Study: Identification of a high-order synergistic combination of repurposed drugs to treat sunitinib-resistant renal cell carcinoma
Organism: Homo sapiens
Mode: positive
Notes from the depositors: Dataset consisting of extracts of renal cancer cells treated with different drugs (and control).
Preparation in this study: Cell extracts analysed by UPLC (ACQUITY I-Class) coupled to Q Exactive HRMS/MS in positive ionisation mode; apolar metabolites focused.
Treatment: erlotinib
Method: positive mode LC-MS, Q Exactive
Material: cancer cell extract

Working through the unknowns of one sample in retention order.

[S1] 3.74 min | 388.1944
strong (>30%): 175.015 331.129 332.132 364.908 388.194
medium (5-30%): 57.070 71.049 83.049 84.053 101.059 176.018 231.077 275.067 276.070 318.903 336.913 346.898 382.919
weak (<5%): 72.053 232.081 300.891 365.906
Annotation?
Best ion formula, uncertain: C21H27N2O5+. What was isolated is the M+1 isotope of that ion.

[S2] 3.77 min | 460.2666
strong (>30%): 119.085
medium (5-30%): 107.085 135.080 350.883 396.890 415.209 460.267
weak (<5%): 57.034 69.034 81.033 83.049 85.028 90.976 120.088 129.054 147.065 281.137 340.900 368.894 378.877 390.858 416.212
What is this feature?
Precursor loses C2H7N to 415.209. Formula candidates: C26H38NO6+ (score 0.17, explains 68%). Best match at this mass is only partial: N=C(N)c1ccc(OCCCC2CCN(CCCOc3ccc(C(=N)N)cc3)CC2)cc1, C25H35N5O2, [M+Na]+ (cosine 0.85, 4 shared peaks).

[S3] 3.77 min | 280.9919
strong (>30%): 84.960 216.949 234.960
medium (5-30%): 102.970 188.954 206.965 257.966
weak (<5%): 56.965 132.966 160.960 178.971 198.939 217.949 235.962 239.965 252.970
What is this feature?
Likely inorganic or metal-containing ion.

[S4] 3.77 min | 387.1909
strong (>30%): 175.015 331.129 [C17H19N2O5+ (loss of C4H8)] 364.908 387.191 [C21H27N2O5+ precursor]
medium (5-30%): 57.070 [C4H9+] 71.049 [C4H7O+] 83.049 [C5H7O+] 101.059 [C5H9O2+] 227.045 [C12H7N2O3+] 231.077 [C12H11N2O3+] 275.067 [C13H11N2O5+] 318.903 336.914 346.897 358.894 382.916
weak (<5%): 147.116 227.066 232.927 300.889 328.884 332.133
Identity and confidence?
Best ion formula, uncertain: C21H27N2O5+.

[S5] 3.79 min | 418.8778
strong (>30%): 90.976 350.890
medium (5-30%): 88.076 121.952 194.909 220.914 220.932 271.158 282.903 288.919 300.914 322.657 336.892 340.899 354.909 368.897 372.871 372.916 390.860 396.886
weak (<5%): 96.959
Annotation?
Likely inorganic or metal-containing ion.

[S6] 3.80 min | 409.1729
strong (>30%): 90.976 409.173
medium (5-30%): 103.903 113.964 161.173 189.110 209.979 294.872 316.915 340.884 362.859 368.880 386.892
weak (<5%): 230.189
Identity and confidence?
Best ion formula, uncertain: C21H26N2NaO5+. This ion alone may not settle the call.

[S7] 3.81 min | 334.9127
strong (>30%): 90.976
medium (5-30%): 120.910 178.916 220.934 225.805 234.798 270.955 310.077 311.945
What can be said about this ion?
Likely inorganic or metal-containing ion.

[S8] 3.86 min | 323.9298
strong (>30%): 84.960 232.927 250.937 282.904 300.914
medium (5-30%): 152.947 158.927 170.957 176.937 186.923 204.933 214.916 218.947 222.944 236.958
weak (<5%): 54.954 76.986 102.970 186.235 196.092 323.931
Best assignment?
Likely inorganic or metal-containing ion.
